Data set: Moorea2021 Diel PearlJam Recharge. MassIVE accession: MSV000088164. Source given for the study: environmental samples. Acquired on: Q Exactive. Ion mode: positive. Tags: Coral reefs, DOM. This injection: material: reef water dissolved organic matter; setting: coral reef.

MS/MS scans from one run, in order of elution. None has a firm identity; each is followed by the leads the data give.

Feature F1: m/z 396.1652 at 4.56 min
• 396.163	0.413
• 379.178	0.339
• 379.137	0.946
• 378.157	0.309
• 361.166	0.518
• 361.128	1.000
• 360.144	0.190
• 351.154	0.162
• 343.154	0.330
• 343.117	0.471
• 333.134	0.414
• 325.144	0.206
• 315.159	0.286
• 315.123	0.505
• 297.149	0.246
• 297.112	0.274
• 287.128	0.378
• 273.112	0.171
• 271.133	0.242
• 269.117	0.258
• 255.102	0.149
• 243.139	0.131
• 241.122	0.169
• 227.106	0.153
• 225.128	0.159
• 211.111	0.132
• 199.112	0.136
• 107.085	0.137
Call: Ion C19H26NO8+, likely [M+NH4]+ of C19H22O8; structure open.
Assigned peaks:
- 396.163 C19H26NO8+ (precursor)
- 361.128 C19H21O7+ (loss of H2O + NH3)
- 360.144 C19H22NO6+ (loss of 2 H2O)
- 343.117 C19H19O6+ (loss of 2 H2O + NH3)
- 333.134 C18H21O6+ (loss of CH5NO2)
- 315.123 C18H19O5+ (loss of CH7NO3)
- 297.112 C18H17O4+ (loss of CH9NO4)
- 287.128 C17H19O4+
- 273.112 C16H17O4+
- 271.133 C17H19O3+
- 269.117 C17H17O3+
- 255.102 C16H15O3+
- 243.139 C16H19O2+
- 241.122 C16H17O2+
- 227.106 C15H15O2+
- 225.128 C16H17O+
- 211.111 C15H15O+
- 199.112 C14H15O+
- 107.085 C8H11+

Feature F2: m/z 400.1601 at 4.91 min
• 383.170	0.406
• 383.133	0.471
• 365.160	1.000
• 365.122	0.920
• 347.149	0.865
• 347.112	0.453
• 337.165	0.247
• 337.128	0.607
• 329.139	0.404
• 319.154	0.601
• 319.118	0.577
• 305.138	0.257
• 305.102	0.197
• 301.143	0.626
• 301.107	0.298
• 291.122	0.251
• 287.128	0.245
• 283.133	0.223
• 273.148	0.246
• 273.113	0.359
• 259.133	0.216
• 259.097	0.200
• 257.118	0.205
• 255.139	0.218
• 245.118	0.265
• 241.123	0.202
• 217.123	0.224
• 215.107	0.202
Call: Ion C18H26NO9+, likely [M+NH4]+ of C18H22O9; structure open.
Assigned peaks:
- 383.133 C18H23O9+ (loss of NH3)
- 365.122 C18H21O8+ (loss of H2O + NH3)
- 347.112 C18H19O7+ (loss of 2 H2O + NH3)
- 337.128 C17H21O7+ (loss of CH5NO2)
- 319.118 C17H19O6+ (loss of CH7NO3)
- 305.138 C17H21O5+ (loss of CH5NO4)
- 305.102 C16H17O6+ (loss of C2H9NO3)
- 301.107 C17H17O5+ (loss of CH9NO4)
- 291.122 C16H19O5+
- 287.128 C17H19O4+
- 273.148 C17H21O3+
- 273.113 C16H17O4+
- 259.133 C16H19O3+
- 259.097 C15H15O4+
- 257.118 C16H17O3+
- 245.118 C15H17O3+
- 241.123 C16H17O2+
- 217.123 C14H17O2+
- 215.107 C14H15O2+

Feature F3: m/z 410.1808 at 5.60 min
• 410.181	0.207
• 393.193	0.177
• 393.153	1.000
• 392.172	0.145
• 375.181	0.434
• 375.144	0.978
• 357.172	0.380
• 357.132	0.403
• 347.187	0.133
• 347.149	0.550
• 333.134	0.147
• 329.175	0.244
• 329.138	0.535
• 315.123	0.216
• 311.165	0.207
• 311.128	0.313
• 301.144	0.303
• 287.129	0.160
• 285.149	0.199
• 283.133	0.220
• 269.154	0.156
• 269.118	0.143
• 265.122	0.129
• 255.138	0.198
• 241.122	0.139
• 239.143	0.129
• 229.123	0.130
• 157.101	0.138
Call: Ion C20H28NO8+, likely [M+NH4]+ of C20H24O8; structure open.
Assigned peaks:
- 410.181 C20H28NO8+ (precursor)
- 392.172 C20H26NO7+ (loss of H2O)
- 375.144 C20H23O7+ (loss of H2O + NH3)
- 347.149 C19H23O6+ (loss of CH5NO2)
- 333.134 C18H21O6+ (loss of C2H7NO2)
- 329.138 C19H21O5+ (loss of CH7NO3)
- 315.123 C18H19O5+ (loss of C2H9NO3)
- 311.128 C19H19O4+ (loss of CH9NO4)
- 301.144 C18H21O4+
- 287.129 C17H19O4+
- 285.149 C18H21O3+
- 283.133 C18H19O3+
- 269.154 C18H21O2+
- 269.118 C17H17O3+
- 265.122 C18H17O2+
- 255.138 C17H19O2+
- 241.122 C16H17O2+
- 239.143 C17H19O+
- 229.123 C15H17O2+
- 157.101 C12H13+

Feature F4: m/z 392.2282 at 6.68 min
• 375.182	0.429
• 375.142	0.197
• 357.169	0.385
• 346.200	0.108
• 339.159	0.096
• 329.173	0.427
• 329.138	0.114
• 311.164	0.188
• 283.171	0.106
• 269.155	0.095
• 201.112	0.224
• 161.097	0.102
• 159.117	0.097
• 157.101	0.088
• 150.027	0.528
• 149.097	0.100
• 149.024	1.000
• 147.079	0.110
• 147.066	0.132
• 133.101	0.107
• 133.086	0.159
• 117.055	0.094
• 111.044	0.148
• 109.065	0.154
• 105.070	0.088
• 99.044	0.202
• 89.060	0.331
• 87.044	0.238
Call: Best ion formula, uncertain: C18H34NO8+.
Assigned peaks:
- 201.112 C10H17O4+
- 161.097 C11H13O+
- 159.117 C12H15+
- 157.101 C12H13+
- 149.097 C10H13O+
- 149.024 C8H5O3+
- 147.066 C6H11O4+
- 133.101 C10H13+
- 133.086 C6H13O3+
- 117.055 C5H9O3+
- 111.044 C6H7O2+
- 109.065 C7H9O+
- 105.070 C8H9+
- 99.044 C5H7O2+
- 89.060 C4H9O2+
- 87.044 C4H7O2+

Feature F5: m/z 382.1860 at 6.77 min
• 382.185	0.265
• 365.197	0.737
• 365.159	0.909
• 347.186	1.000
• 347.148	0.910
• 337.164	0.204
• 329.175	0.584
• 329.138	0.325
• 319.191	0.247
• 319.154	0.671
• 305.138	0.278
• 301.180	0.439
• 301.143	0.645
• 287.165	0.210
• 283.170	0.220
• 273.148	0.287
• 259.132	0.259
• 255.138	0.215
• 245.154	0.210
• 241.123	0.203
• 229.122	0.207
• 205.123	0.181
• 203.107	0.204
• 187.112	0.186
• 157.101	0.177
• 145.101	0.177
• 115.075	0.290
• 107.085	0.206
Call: Ion C19H28NO7+, likely [M+NH4]+ of C19H24O7; structure open.
Assigned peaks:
- 382.185 C19H28NO7+ (precursor)
- 365.159 C19H25O7+ (loss of NH3)
- 347.148 C19H23O6+ (loss of H2O + NH3)
- 337.164 C18H25O6+ (loss of CH3NO)
- 329.138 C19H21O5+ (loss of 2 H2O + NH3)
- 319.154 C18H23O5+ (loss of CH5NO2)
- 305.138 C17H21O5+ (loss of C2H7NO2)
- 301.143 C18H21O4+ (loss of CH7NO3)
- 287.165 C18H23O3+ (loss of CH5NO4)
- 273.148 C17H21O3+
- 255.138 C17H19O2+
- 245.154 C16H21O2+
- 241.123 C16H17O2+
- 229.122 C15H17O2+
- 205.123 C13H17O2+
- 203.107 C13H15O2+
- 187.112 C13H15O+
- 157.101 C12H13+
- 145.101 C11H13+
- 115.075 C6H11O2+
- 107.085 C8H11+

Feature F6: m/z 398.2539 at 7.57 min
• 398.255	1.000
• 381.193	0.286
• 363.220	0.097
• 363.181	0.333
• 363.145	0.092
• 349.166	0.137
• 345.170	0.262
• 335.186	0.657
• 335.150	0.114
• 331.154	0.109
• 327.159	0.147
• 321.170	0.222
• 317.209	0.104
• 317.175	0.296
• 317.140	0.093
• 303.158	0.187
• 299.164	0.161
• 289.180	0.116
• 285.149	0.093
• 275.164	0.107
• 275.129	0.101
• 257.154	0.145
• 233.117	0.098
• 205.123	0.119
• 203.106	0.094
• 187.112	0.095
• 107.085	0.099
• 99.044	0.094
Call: Best ion formula, uncertain: C21H36NO6+.

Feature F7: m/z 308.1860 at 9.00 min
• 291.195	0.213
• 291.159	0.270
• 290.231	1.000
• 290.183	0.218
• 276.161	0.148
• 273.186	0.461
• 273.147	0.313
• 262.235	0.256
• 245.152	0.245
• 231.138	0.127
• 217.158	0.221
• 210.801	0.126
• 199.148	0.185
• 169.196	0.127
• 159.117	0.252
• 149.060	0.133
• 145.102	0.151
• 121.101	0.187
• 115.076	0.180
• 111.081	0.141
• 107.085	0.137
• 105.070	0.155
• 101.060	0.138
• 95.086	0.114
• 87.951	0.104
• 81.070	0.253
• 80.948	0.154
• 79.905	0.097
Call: Losses from the precursor: NH3 to 291.159. By mass alone: 159.117 C12H15+, 145.102 C11H13+, 121.101 C9H13+, 115.076 C6H11O2+, 111.081 C7H11O+, 105.070 C8H9+, 101.060 C5H9O2+, 95.086 C7H11+, 81.070 C6H9+.

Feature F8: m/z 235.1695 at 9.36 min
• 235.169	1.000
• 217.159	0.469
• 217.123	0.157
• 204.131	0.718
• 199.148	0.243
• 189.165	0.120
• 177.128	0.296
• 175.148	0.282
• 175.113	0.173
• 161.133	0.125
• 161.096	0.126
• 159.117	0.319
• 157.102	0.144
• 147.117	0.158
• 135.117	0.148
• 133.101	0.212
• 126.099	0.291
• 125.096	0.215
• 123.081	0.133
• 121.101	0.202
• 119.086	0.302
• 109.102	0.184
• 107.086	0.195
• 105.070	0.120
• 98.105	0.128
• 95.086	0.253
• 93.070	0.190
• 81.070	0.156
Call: Composition C15H23O2+; not identified further.
Assigned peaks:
- 235.169 C15H23O2+ (precursor)
- 217.159 C15H21O+ (loss of H2O)
- 199.148 C15H19+ (loss of 2 H2O)
- 189.165 C14H21+ (loss of CH2O2)
- 177.128 C12H17O+ (loss of C3H6O)
- 175.148 C13H19+ (loss of C2H4O2)
- 161.133 C12H17+ (loss of C3H6O2)
- 161.096 C11H13O+ (loss of C4H10O)
- 159.117 C12H15+ (loss of C3H8O2)
- 157.102 C12H13+ (loss of C3H10O2)
- 147.117 C11H15+ (loss of C4H8O2)
- 135.117 C10H15+
- 133.101 C10H13+
- 125.096 C8H13O+
- 123.081 C8H11O+
- 121.101 C9H13+
- 119.086 C9H11+
- 109.102 C8H13+
- 107.086 C8H11+
- 105.070 C8H9+
- 95.086 C7H11+
- 93.070 C7H9+
- 81.070 C6H9+

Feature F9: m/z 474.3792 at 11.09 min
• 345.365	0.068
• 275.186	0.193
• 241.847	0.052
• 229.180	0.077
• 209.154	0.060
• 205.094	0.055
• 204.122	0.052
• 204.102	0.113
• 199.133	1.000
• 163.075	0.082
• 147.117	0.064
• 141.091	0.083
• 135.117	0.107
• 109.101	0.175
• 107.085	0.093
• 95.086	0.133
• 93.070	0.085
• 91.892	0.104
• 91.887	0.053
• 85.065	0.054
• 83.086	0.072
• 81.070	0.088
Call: Best ion formula, uncertain: C26H52NO6+.
Assigned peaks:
- 275.186 C14H27O5+
- 229.180 C13H25O3+
- 209.154 C13H21O2+
- 204.102 C12H14NO2+
- 199.133 C11H19O3+
- 163.075 C10H11O2+
- 147.117 C11H15+
- 141.091 C8H13O2+
- 135.117 C10H15+
- 109.101 C8H13+
- 107.085 C8H11+
- 95.086 C7H11+
- 93.070 C7H9+
- 85.065 C5H9O+
- 83.086 C6H11+
- 81.070 C6H9+
Candidates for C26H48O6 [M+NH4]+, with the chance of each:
- CCC(C)(OCC(C)OC(=O)C(C)CC(C)CC=O)C(=O)C(C)OC(C)(CC)C(C)(C)C (0.11)
- oscr#35, CC1OC(OCCCCCCCCCCCCCCCCCC=CC(=O)O)C(O)CC1O (0.04)
- other (0.85)
